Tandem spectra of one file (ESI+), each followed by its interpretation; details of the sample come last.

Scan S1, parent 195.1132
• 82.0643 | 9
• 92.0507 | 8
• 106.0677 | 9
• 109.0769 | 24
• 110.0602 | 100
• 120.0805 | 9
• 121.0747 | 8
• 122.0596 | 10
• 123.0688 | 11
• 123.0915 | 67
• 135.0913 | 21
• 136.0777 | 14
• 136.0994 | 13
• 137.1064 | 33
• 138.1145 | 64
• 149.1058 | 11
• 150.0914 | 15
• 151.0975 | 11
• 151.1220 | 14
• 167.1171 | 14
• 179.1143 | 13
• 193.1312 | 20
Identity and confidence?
Ion C10H15N2O2+, likely [M+H]+ of C10H14N2O2; structure open. RT = 70 s.
Peaks:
- 167.1171: C9H15N2O+ loss of CO
- 151.1220: C9H15N2+ loss of CO2
- 150.0914: C9H12NO+ loss of CH3NO
- 137.1064: C8H13N2+ loss of C2H2O2
- 136.0994: C8H12N2+•
- 123.0915: C7H11N2+ loss of C3H4O2
- 123.0688: C7H9NO+•
- 122.0596: C7H8NO+ loss of C3H7NO
- 121.0747: C7H9N2+ loss of C3H6O2
- 120.0805: C8H10N+ loss of C2H5NO2
- 110.0602: C6H8NO+ loss of C4H7NO
- 109.0769: C6H9N2+ loss of C4H6O2
- 82.0643: C5H8N+

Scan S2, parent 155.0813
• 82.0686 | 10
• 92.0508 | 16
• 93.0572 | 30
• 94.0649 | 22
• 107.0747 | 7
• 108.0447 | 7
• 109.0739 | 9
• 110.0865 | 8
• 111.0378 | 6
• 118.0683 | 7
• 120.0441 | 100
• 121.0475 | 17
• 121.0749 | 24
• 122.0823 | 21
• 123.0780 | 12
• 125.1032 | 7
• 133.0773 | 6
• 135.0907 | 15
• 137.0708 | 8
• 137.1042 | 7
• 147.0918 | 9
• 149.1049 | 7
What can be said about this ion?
The ion is C7H11N2O2+. A better scan would help confirm this. RT = 57 s.
Peaks:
- 137.0708: C7H9N2O+ loss of H2O
- 120.0441: C7H6NO+ loss of H2O + NH3
- 108.0447: C6H6NO+ loss of CH5NO
- 94.0649: C6H8N+ loss of CH3NO2
- 93.0572: C6H7N+•

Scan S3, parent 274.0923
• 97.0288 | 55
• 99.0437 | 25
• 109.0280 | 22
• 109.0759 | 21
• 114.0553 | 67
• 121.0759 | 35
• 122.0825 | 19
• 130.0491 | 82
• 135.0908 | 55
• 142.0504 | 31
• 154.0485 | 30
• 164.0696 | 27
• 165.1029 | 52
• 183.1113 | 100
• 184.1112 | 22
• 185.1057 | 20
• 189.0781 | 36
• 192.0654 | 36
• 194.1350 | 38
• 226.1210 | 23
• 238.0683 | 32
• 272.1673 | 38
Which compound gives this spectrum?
Best ion formula, uncertain: C11H16NO7+. A better scan would help confirm this. RT = 59 s

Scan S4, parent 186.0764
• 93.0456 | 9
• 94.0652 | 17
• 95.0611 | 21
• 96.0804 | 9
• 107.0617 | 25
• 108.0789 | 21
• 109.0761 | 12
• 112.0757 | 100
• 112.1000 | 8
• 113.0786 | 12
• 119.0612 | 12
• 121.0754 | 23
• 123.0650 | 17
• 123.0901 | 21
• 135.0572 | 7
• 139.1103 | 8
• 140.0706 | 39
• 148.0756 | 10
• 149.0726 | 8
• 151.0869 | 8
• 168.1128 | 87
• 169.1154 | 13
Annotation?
Ion C8H12NO4+, likely [M+H]+ of C8H11NO4; structure open. Some main peaks are unassigned, so the spectrum may be mixed. RT = 54 s

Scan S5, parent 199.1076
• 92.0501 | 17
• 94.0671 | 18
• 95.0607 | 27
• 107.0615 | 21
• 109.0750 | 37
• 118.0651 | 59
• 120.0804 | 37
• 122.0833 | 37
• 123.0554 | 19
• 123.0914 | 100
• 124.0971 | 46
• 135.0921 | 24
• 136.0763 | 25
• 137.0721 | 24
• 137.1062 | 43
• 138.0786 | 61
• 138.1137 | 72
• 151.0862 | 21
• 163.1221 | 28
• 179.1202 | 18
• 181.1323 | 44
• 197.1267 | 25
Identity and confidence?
Best ion formula, uncertain: C9H15N2O3+. RT = 70 s.
Peaks:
- 151.0862: C8H11N2O+ loss of CH4O2
- 138.0786: C7H10N2O+•
- 137.1062: C8H13N2+ loss of CH2O3
- 136.0763: C8H10NO+ loss of CH5NO2
- 123.0914: C7H11N2+ loss of C2H4O3
- 123.0554: C6H7N2O+ loss of C3H8O2
- 122.0833: C7H10N2+•
- 120.0804: C8H10N+ loss of CH5NO3
- 118.0651: C8H8N+ loss of CH7NO3
- 109.0750: C6H9N2+ loss of C3H6O3
- 107.0615: C6H7N2+ loss of C3H8O3
- 95.0607: C5H7N2+
- 92.0501: C6H6N+

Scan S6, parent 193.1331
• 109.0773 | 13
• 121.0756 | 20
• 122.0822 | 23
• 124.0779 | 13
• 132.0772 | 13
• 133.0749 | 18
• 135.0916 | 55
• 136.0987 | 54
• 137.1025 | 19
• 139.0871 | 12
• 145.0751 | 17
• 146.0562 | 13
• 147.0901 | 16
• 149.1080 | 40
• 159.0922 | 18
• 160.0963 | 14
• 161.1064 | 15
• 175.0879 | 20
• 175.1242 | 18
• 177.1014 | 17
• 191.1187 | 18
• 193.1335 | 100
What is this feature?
Ion C11H17N2O+, likely [M+H]+ of C11H16N2O; structure open. RT = 67 s.
Peaks:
- 193.1335: precursor
- 177.1014: C10H13N2O+ loss of CH4
- 175.1242: C11H15N2+ loss of H2O
- 161.1064: C10H13N2+ loss of CH4O
- 159.0922: C10H11N2+ loss of CH6O
- 149.1080: C9H13N2+ loss of C2H4O
- 145.0751: C9H9N2+ loss of C2H8O
- 139.0871: C7H11N2O+ loss of C4H6
- 136.0987: C8H12N2+•
- 133.0749: C8H9N2+ loss of C3H8O
- 121.0756: C7H9N2+ loss of C4H8O

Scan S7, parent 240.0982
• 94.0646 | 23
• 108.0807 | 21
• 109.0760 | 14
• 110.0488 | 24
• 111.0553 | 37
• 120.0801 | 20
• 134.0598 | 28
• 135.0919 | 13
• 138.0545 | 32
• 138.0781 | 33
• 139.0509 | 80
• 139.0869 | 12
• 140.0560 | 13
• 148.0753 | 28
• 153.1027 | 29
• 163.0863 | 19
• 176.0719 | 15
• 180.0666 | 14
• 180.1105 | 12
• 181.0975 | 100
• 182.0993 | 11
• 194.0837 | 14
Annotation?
Candidate ion formulas, none certain: C10H14N3O4+ (score 0.50, explains 88%). Precursor loses C5H7NO3 to 111.0553. Fragments with one fitting formula: 111.0553 C5H7N2O+, 109.0760 C6H9N2+, 108.0807 C7H10N+, 94.0646 C6H8N+. RT = 64 s

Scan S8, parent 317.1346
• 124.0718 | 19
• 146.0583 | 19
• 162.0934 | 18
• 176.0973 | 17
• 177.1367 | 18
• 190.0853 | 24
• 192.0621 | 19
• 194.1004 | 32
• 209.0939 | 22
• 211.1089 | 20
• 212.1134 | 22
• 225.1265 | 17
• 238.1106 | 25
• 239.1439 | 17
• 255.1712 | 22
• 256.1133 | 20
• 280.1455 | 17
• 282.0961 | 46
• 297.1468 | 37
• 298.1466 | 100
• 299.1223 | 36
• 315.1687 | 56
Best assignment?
Precursor loses H2O to 299.1223, H2O + NH3 to 282.0961. RT = 62 s

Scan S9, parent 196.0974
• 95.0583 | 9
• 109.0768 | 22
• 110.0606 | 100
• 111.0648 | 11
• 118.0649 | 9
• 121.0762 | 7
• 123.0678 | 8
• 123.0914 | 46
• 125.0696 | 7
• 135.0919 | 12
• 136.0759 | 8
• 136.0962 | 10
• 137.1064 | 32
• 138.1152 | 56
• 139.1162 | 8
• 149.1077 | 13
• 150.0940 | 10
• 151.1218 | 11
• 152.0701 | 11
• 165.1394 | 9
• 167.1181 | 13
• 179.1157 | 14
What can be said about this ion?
Best ion formula, uncertain: C10H14NO3+. Some main peaks are unassigned, so the spectrum may be mixed. RT = 71 s

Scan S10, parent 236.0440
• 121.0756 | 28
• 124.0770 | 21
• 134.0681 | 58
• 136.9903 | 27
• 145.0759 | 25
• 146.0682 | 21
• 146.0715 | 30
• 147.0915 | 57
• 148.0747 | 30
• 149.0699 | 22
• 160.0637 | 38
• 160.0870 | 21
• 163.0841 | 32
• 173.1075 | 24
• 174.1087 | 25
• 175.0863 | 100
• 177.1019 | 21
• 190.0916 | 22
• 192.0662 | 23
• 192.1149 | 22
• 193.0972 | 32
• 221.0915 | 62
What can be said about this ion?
Not annotated. RT = 61 s

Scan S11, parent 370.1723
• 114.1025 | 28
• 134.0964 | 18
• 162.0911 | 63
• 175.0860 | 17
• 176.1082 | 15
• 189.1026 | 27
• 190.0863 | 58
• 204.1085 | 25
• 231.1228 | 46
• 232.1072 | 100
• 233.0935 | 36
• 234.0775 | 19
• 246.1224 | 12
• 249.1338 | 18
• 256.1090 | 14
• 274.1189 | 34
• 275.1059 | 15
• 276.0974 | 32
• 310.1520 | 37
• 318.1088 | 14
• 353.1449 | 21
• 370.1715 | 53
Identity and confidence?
Precursor loses NH3 to 353.1449, C2H4O2 to 310.1520. Fragments with one fitting formula: 134.0964 C9H12N+. RT = 55 s

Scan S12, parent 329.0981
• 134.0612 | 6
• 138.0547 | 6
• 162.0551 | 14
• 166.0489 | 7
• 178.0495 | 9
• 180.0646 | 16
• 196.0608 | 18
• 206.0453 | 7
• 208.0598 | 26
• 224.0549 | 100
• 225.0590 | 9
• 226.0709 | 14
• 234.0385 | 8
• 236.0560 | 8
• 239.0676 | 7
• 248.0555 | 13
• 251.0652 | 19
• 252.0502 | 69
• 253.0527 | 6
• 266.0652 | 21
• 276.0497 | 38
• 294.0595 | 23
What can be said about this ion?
Ion C13H17N2O8+, likely [M+H]+ of C13H16N2O8; structure open. RT = 67 s.
Peaks:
- 294.0595: C13H12NO7+ loss of H2O + NH3
- 276.0497: C13H10NO6+ loss of 2 H2O + NH3
- 266.0652: C12H12NO6+ loss of CH5NO2
- 252.0502: C11H10NO6+ loss of C2H7NO2
- 251.0652: C11H11N2O5+ loss of C2H6O3
- 248.0555: C12H10NO5+ loss of CH7NO3
- 239.0676: C10H11N2O5+ loss of C3H6O3
- 236.0560: C11H10NO5+ loss of C2H7NO3
- 234.0385: C11H8NO5+ loss of C2H9NO3
- 226.0709: C10H12NO5+
- 224.0549: C10H10NO5+
- 208.0598: C10H10NO4+
- 206.0453: C10H8NO4+
- 196.0608: C9H10NO4+
- 180.0646: C9H10NO3+
- 178.0495: C9H8NO3+
- 166.0489: C8H8NO3+
- 162.0551: C9H8NO2+
- 138.0547: C7H8NO2+
- 134.0612: C8H8NO+

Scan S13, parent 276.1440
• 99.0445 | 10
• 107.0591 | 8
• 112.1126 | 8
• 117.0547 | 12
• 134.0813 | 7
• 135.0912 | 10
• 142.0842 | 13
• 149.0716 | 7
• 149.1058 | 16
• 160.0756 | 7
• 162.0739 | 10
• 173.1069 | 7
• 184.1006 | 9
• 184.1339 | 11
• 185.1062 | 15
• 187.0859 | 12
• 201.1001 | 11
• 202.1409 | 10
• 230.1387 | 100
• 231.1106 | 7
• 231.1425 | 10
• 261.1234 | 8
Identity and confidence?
Best ion formula, uncertain: C12H22NO6+. Class: Carboxylic acids and derivatives. RT = 68 s.
Peaks:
- 230.1387: C11H20NO4+ loss of CH2O2
- 184.1339: C10H18NO2+ loss of C2H4O4
- 160.0756: C10H10NO+
- 134.0813: C5H12NO3+
- 117.0547: C5H9O3+
- 112.1126: C7H14N+
- 99.0445: C5H7O2+

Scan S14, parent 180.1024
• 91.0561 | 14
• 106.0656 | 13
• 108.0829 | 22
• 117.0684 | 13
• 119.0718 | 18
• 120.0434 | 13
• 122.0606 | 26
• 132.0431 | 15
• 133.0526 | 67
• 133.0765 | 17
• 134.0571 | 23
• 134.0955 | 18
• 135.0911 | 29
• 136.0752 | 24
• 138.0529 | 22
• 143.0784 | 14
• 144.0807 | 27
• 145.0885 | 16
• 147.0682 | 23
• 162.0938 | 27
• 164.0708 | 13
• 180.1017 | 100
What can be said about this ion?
Ion C10H14NO2+, likely [M+H]+ of C10H13NO2; structure open. RT = 72 s

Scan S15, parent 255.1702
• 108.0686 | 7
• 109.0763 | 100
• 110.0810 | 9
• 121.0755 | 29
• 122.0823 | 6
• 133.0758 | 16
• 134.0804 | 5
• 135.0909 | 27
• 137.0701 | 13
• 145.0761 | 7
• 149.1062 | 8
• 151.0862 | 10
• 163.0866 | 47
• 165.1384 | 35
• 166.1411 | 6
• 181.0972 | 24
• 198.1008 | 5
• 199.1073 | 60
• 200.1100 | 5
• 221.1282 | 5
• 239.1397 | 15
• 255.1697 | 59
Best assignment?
Candidate ion formulas, none certain: C13H23N2O3+ (score 0.48, explains 79%). Precursor loses C4H8 to 199.1073. Fragments with one fitting formula: 165.1384 C10H17N2+, 121.0755 C7H9N2+, 109.0763 C6H9N2+. RT = 60 s

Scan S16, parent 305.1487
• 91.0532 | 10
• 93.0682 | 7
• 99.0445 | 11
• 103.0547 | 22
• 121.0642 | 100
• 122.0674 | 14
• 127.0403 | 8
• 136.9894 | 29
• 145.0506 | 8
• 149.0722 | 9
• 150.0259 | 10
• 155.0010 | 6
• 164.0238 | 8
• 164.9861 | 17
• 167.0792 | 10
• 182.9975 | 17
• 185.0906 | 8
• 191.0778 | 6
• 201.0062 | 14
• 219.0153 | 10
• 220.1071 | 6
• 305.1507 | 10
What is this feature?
Ion C16H21N2O4+, likely [M+H]+ of C16H20N2O4; structure open. A better scan would help confirm this. RT = 59 s.
Peaks:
- 305.1507: precursor
- 185.0906: C8H13N2O3+
- 145.0506: C6H9O4+
- 121.0642: C8H9O+
- 103.0547: C8H7+
- 99.0445: C5H7O2+
- 91.0532: C7H7+

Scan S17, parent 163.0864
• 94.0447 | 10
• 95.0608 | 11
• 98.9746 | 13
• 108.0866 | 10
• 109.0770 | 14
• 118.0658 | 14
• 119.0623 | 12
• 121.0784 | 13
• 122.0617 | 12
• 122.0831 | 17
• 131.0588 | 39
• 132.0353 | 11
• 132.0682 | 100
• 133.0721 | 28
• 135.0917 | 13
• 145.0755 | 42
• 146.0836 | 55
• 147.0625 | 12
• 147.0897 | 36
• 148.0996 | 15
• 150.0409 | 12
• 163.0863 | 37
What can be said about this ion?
Ion C9H11N2O+, likely [M+H]+ of C9H10N2O; structure open. RT = 69 s.
Peaks:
- 163.0863: precursor
- 146.0836: C9H10N2+•
- 145.0755: C9H9N2+ loss of H2O
- 132.0682: C8H8N2+•
- 122.0831: C7H10N2+•
- 118.0658: C8H8N+ loss of CH3NO
- 109.0770: C6H9N2+ loss of C3H2O
- 95.0608: C5H7N2+ loss of C4H4O

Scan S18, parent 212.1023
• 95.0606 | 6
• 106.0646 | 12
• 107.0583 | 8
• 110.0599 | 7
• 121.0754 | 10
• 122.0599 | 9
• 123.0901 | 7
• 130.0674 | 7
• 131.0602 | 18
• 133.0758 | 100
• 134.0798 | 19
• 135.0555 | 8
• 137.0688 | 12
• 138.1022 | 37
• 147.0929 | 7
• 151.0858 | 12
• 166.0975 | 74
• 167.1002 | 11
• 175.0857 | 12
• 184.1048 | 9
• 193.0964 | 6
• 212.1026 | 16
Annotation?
Ion C9H14N3O3+, likely [M+H]+ of C9H13N3O3; structure open. A better scan would help confirm this. RT = 62 s.
Peaks:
- 212.1026: precursor
- 166.0975: C8H12N3O+ loss of CH2O2
- 151.0858: C8H11N2O+ loss of CH3NO2
- 138.1022: C7H12N3+ loss of C2H2O3
- 135.0555: C7H7N2O+ loss of C2H7NO2
- 133.0758: C8H9N2+ loss of CH5NO3
- 131.0602: C8H7N2+ loss of CH7NO3
- 122.0599: C7H8NO+ loss of C2H6N2O2
- 121.0754: C7H9N2+ loss of C2H5NO3
- 110.0599: C6H8NO+
- 106.0646: C7H8N+
- 95.0606: C5H7N2+

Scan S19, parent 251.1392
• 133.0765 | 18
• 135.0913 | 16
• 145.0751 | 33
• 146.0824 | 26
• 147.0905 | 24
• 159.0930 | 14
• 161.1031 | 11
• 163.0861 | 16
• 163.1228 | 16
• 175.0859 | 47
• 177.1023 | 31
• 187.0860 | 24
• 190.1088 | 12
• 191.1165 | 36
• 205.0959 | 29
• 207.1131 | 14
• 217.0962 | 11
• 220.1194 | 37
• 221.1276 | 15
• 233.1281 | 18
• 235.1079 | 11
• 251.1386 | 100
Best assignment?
Ion C13H19N2O3+, likely [M+H]+ of C13H18N2O3; structure open. RT = 67 s.
Peaks:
- 251.1386: precursor
- 235.1079: C12H15N2O3+ loss of CH4
- 233.1281: C13H17N2O2+ loss of H2O
- 221.1276: C12H17N2O2+ loss of CH2O
- 220.1194: C12H16N2O2+•
- 217.0962: C12H13N2O2+ loss of CH6O
- 207.1131: C11H15N2O2+ loss of C2H4O
- 205.0959: C11H13N2O2+ loss of C2H6O
- 191.1165: C11H15N2O+ loss of C2H4O2
- 190.1088: C11H14N2O+•
- 187.0860: C11H11N2O+ loss of C2H8O2
- 177.1023: C10H13N2O+ loss of C3H6O2
- 175.0859: C10H11N2O+ loss of C3H8O2
- 163.1228: C10H15N2+ loss of C3H4O3
- 163.0861: C9H11N2O+ loss of C4H8O2
- 145.0751: C9H9N2+
- 133.0765: C8H9N2+

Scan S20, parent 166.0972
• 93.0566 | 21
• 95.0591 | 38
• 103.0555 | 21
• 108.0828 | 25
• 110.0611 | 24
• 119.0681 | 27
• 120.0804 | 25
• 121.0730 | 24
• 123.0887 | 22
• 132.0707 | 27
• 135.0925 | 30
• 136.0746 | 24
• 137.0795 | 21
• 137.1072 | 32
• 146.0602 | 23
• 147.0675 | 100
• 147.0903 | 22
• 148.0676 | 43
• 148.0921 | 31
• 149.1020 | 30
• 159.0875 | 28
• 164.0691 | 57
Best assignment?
Fragments with one fitting formula: 120.0804 C8H10N+, 110.0611 C6H8NO+. Possible markers: 120.0804 (phenylalanine immonium). RT = 66 s

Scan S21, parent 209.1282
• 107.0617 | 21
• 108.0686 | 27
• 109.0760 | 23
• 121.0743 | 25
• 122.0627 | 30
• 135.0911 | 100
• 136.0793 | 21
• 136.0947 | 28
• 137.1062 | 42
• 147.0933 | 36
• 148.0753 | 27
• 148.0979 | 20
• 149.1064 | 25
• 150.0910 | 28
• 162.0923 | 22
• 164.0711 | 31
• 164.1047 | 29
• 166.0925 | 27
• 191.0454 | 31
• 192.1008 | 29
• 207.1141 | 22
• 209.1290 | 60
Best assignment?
Best ion formula, uncertain: C11H17N2O2+. RT = 53 s

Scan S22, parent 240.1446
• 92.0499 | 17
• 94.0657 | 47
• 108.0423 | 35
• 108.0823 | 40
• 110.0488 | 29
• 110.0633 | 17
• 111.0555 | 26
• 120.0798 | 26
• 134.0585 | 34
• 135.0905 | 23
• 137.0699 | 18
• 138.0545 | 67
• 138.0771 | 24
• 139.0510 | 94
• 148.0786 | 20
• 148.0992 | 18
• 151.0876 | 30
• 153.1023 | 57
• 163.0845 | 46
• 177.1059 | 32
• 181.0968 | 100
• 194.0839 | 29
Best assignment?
Fragments with one fitting formula: 111.0555 C5H7N2O+. RT = 65 s

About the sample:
Organism: Solanum tuberosum
Instrument: maXis Impact
Run details: method: C18 reversed-phase, positive polarity, maXis Impact; flesh color: White; strain: Russet Burbank; material: potato tuber; treatment: Chips
Project: Potato Metabolites - C18-LC-MS/MS - Positive Polarity
MassIVE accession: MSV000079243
